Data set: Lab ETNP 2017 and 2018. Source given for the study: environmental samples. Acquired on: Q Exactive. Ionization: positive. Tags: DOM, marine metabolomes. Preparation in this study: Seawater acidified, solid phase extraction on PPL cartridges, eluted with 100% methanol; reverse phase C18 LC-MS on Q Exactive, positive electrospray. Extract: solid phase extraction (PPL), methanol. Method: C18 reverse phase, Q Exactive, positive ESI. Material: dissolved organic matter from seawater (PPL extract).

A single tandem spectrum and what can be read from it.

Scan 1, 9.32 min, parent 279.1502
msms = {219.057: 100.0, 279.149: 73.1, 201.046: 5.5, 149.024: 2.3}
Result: Ion formula C13H24N2NaOS+; adduct and structure open. This ion alone may not settle the call.
